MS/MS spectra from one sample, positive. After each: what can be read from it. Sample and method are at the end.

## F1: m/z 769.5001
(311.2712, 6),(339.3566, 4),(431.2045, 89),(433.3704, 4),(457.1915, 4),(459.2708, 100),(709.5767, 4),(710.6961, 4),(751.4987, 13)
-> Ion formula probably C40H75NaO10P+. RT 41.6 min.
Peak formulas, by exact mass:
- 431.2045: C17H36O10P+

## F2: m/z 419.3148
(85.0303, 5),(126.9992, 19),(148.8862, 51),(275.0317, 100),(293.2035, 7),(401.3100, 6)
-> Ion formula probably C26H43O4+. A better scan would help confirm this. Some main peaks are unassigned, so the spectrum may be mixed. RT 42.1 min.

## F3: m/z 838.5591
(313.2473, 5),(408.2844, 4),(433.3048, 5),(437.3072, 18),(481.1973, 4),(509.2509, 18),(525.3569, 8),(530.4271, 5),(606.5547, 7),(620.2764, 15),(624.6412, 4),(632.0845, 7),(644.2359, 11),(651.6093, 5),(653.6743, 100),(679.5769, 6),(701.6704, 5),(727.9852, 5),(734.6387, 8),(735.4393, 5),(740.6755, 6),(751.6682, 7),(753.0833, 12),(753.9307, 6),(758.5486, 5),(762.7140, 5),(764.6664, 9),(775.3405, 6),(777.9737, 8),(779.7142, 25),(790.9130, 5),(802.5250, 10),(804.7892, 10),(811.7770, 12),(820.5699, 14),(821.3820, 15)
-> Ion formula probably C46H81NO10P+. A better scan would help confirm this. Some main peaks are unassigned, so the spectrum may be mixed. RT 41.7 min.

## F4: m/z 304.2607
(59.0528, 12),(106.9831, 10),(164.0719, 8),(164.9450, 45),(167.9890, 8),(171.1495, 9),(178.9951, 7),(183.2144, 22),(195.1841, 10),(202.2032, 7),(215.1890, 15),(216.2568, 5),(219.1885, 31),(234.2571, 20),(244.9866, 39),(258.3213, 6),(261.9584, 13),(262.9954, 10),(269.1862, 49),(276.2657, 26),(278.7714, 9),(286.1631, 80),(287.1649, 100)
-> Ion formula probably C18H35NNaO+. This ion alone may not settle the call. Some main peaks are unassigned, so the spectrum may be mixed. RT 41.4 min.

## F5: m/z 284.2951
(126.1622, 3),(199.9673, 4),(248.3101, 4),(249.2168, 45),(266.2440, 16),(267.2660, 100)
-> Ion formula probably C18H38NO+. A better scan would help confirm this. RT 41.5 min.

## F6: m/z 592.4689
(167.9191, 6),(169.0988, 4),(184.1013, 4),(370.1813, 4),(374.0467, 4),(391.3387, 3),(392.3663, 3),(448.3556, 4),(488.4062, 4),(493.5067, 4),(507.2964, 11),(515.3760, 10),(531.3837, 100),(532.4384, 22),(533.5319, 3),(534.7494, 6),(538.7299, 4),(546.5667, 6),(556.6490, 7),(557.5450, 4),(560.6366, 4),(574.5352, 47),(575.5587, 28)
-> The ion is C32H67NO6P+. A better scan would help confirm this. Some main peaks are unassigned, so the spectrum may be mixed. RT 41.9 min.

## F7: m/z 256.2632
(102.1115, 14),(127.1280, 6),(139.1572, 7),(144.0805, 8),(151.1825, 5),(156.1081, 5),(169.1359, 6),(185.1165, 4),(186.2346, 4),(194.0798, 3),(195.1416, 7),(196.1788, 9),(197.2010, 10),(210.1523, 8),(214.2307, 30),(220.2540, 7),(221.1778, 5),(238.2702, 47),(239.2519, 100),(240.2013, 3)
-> Ion formula probably C16H34NO+. A better scan would help confirm this. Some main peaks are unassigned, so the spectrum may be mixed. RT 41.4 min.

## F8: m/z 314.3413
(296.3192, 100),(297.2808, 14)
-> Ion formula probably C20H44NO+. Some main peaks are unassigned, so the spectrum may be mixed. RT 41.7 min.

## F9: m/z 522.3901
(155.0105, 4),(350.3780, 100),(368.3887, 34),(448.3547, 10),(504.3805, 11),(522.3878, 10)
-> Tentatively the lipid LPE O-22:1 (C27H56NO6P, [M+H]+). RT 41.3 min.
Peak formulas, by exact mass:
- 155.0105: C3H8O5P+
- 350.3780: C24H48N+
- 368.3887: C24H50NO+
- 448.3547: C24H51NO4P+ (loss of C3H6O2)
- 504.3805: C27H55NO5P+ (loss of H2O)
- 522.3878: C27H57NO6P+ precursor

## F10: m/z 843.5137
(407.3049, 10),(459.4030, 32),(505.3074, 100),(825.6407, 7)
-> Ion formula probably C46H77NaO10P+. RT 41.8 min.
Peak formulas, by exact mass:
- 459.4030: C27H55O5+
- 505.3074: C29H46O5P+

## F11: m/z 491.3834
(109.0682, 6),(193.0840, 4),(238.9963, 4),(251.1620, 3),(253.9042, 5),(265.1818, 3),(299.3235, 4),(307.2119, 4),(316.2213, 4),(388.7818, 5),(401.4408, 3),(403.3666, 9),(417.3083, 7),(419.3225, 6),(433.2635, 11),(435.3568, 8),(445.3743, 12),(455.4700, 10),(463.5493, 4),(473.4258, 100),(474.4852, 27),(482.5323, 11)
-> Ion formula probably C29H51N2O4+. A better scan would help confirm this. Some main peaks are unassigned, so the spectrum may be mixed. RT 41.9 min.

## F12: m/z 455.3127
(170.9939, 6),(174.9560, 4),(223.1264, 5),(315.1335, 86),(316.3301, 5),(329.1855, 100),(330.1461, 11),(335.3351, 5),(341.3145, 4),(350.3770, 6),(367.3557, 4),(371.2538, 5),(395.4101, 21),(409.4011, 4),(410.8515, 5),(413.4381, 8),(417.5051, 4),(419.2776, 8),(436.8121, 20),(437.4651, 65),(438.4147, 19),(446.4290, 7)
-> Ion formula probably C27H44NaO4+. A better scan would help confirm this. RT 41.7 min.

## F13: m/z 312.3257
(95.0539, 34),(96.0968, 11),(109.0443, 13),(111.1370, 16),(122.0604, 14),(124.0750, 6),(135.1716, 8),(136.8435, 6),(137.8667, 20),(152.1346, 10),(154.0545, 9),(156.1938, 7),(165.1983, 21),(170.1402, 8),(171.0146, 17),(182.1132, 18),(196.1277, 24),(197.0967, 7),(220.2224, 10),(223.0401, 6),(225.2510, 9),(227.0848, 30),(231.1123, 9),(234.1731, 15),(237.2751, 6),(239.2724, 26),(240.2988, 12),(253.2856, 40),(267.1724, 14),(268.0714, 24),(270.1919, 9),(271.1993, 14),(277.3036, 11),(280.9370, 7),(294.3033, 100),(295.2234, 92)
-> The ion is C20H42NO+. A better scan would help confirm this. Some main peaks are unassigned, so the spectrum may be mixed. RT 41.8 min.

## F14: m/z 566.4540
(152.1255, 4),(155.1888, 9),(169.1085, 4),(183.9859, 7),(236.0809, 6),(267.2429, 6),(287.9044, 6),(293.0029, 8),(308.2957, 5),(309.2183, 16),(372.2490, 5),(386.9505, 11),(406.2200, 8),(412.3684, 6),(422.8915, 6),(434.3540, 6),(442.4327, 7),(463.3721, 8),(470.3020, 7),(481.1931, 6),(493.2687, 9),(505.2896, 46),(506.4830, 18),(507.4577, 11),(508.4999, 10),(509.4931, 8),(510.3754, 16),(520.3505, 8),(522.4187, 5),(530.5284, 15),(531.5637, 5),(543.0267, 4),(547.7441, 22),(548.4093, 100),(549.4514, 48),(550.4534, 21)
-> The ion is C30H65NO6P+. A better scan would help confirm this. Some main peaks are unassigned, so the spectrum may be mixed. RT 42.1 min.

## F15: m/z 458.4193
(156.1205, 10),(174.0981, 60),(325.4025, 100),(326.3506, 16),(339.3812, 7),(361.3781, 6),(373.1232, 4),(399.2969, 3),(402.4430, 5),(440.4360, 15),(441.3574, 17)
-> The ion is C27H56NO4+. A better scan would help confirm this. RT 41.6 min.

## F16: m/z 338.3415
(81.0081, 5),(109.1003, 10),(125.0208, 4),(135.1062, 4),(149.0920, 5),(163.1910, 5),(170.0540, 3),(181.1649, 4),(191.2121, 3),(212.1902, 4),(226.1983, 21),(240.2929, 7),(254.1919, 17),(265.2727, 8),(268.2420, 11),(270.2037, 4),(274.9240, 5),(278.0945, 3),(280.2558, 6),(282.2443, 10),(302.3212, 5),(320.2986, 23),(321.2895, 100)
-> Ion formula probably C22H44NO+. A better scan would help confirm this. Some main peaks are unassigned, so the spectrum may be mixed. RT 41.4 min.

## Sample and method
Species: Homo sapiens
Instrument: LTQ Orbitrap Velos
Study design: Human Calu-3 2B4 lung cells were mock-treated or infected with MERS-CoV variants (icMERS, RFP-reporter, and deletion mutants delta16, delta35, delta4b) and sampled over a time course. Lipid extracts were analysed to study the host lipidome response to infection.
Material: Calu-3 2B4 cells
Treatment: MERS-CoV expressing RFP infection
Time: 12 hours
Method: lipidomics, positive mode
Project: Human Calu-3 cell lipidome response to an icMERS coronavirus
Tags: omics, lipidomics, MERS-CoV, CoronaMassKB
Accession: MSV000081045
